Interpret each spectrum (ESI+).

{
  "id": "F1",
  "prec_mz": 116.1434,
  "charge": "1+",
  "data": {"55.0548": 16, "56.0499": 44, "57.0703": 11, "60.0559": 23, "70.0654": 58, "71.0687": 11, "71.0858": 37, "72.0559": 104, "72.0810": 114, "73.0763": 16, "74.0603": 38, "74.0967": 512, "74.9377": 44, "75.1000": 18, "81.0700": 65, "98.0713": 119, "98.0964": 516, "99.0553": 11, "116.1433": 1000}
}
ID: Mass differences fit C3H6 to 74.0967. Likely formula C7H17N ([M+H]+, ion C7H18N+). Eluted at 5.8 min.

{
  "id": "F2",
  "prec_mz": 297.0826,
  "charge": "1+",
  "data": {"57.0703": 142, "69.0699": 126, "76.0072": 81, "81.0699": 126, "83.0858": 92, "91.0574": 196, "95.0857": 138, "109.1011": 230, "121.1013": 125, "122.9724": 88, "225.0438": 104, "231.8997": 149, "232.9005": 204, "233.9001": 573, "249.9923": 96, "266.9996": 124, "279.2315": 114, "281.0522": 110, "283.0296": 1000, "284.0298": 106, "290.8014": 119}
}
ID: Reads as metal adduct ion. A better scan would help confirm this. Eluted at 2.7 min.

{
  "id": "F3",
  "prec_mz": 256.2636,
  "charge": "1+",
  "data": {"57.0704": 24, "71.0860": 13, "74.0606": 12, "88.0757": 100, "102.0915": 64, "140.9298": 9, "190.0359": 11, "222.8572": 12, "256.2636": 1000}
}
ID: Likely Palmitamide, CCCCCCCCCCCCCCCC(N)=O or a close isomer (C16H33NO, [M+H]+). Likely class: Fatty Acyls. Eluted at 2.8 min.
Chance of each structure for C16H33NO [M+H]+: Palmitamide, CCCCCCCCCCCCCCCC(N)=O: 0.42; none of these: 0.58

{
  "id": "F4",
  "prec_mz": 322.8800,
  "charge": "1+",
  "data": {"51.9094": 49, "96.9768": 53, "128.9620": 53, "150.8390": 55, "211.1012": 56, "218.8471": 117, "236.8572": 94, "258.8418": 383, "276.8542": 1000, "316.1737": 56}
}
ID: Reads as inorganic or metal-containing ion. Eluted at 14.0 min.

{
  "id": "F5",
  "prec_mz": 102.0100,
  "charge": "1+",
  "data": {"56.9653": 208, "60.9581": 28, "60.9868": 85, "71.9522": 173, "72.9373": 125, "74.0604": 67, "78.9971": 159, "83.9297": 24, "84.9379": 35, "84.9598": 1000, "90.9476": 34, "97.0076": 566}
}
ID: Likely calcium adduct ion: CaCH6N2O+. Eluted at 15.1 min.

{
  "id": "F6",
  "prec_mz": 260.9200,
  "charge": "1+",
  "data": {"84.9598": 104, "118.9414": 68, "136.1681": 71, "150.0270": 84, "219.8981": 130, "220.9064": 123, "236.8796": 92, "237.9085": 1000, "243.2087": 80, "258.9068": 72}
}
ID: Reads as inorganic or metal-containing ion. Eluted at 15.1 min.

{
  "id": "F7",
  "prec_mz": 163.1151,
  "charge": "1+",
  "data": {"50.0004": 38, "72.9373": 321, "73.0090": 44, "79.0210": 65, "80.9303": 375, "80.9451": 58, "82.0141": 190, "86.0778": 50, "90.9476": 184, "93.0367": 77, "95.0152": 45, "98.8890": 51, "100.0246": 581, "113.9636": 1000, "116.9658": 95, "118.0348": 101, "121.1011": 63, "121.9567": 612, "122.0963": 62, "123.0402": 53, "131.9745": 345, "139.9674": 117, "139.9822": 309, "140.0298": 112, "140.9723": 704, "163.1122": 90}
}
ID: Ion formula probably C8H19OS+. The call may need more than this one scan. Much of the strong signal is not assigned to this ion. Eluted at 10.1 min.

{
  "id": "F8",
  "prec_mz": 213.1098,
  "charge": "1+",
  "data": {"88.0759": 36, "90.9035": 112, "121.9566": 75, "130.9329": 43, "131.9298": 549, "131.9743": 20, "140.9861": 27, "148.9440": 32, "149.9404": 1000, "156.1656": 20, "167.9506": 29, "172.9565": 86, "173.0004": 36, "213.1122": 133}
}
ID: Reads as inorganic or metal-containing ion. Eluted at 2.3 min.

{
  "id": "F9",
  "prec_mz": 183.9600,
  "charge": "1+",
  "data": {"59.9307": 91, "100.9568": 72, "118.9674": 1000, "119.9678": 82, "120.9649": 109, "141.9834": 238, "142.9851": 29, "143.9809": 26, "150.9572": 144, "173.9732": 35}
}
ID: Reads as inorganic or metal-containing ion. Eluted at 5.9 min.

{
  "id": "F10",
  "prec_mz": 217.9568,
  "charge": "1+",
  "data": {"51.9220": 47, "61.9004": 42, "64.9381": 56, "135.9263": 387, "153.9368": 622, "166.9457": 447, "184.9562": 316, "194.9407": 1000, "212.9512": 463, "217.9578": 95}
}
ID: Reads as inorganic or metal-containing ion. Eluted at 2.1 min.

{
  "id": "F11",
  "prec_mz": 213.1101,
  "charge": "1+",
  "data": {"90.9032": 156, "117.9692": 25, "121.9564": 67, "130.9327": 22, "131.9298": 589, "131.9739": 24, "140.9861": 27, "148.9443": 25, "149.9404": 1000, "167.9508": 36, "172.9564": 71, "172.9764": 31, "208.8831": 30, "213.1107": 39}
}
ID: Reads as inorganic or metal-containing ion. Eluted at 10.3 min.

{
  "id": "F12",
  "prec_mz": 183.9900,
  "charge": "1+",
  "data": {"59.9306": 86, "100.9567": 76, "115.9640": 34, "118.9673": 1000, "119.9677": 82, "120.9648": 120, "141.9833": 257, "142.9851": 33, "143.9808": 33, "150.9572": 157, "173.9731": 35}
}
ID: Reads as inorganic or metal-containing ion. Eluted at 6.0 min.

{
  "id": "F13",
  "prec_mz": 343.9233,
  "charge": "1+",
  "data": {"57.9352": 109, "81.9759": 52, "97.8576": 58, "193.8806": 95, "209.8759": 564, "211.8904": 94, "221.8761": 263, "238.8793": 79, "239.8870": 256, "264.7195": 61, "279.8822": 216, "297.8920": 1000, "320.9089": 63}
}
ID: Reads as inorganic or metal-containing ion. Eluted at 5.9 min.

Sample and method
Mass spectrometer: Q Exactive
Method: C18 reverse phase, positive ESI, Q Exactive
Run type: blank
Title: ABX 3D Mouse Plates 17-21
Accession: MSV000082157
